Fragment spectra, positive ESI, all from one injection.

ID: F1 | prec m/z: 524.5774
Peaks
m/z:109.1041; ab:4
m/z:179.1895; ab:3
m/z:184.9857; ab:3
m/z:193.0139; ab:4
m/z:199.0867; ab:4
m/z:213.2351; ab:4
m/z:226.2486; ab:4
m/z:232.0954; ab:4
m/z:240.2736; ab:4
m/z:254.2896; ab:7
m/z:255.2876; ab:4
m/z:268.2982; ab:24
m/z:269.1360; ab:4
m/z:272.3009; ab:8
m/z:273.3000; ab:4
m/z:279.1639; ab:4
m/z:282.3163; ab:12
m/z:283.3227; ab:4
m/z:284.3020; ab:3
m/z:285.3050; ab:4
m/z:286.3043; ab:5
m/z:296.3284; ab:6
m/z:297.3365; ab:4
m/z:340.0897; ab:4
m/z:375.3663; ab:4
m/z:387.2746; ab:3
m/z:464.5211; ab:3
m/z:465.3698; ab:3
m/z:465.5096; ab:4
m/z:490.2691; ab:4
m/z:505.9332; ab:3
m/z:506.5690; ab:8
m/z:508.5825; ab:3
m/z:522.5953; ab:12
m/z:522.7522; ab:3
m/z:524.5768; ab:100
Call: Ion formula probably C35H74NO+. Eluted at 779 s.

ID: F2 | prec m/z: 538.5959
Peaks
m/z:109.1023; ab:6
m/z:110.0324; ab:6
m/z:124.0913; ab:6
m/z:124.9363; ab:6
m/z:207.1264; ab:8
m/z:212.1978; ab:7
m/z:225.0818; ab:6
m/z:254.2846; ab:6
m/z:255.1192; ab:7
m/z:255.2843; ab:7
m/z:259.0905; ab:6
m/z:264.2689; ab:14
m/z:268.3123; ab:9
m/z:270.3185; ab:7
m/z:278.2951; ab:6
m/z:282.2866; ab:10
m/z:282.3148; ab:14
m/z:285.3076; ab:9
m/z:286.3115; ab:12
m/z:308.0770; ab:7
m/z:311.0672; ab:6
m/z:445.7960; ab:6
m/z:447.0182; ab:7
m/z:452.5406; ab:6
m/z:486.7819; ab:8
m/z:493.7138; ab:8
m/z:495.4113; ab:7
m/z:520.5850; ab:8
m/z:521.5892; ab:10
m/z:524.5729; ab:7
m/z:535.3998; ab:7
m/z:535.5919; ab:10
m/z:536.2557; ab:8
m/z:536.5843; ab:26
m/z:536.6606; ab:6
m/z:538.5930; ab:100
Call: Ion formula probably C36H76NO+. A better scan would help confirm this. Eluted at 784 s.

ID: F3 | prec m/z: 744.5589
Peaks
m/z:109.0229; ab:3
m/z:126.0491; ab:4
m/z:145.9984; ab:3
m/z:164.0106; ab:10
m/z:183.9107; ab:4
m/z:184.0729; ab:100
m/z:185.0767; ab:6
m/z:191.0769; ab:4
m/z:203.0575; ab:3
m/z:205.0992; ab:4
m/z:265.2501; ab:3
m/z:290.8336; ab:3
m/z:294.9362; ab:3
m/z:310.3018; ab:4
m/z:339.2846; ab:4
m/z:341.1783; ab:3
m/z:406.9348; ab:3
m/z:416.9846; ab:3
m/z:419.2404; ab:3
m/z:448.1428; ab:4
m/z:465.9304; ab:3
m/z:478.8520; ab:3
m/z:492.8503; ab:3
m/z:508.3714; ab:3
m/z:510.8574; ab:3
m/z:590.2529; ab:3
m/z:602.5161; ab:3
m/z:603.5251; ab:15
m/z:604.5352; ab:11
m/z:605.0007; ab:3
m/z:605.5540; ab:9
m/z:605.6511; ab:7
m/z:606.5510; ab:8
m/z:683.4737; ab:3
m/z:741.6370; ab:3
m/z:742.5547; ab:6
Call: Ion formula probably C41H79NO8P+. Eluted at 791 s.
Fragment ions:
  164.0106 C4H7NO4P+
  184.0729 C5H15NO4P+

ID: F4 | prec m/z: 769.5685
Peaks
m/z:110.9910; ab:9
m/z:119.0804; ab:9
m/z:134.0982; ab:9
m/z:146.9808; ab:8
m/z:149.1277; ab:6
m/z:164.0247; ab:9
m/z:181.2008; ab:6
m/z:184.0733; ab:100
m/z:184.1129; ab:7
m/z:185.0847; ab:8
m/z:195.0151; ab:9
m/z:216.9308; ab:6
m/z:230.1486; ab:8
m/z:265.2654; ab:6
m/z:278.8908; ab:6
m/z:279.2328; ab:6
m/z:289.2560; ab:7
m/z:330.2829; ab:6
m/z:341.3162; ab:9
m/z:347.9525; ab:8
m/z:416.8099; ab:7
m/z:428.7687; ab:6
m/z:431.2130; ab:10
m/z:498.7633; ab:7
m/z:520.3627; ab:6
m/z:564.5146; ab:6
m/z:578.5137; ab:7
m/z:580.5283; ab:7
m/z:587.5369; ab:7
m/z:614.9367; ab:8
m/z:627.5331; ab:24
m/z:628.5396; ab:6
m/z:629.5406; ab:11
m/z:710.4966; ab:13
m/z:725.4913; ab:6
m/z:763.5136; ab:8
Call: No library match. Formula: undetermined. Losses from the precursor: C3H9N to 710.4966. By mass alone: 149.1277 C6H17N2O2+, 119.0804 C4H11N2O2+. Eluted at 793 s.

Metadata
Study organism: Pseudomonas aeruginosa group
MS platform: maXis
Setting: pH 5
Health: cystic fibrosis
Material: sputum culture in artificial CF medium
Study: WinCF pH Experiments
Keywords: cystic fibrosis
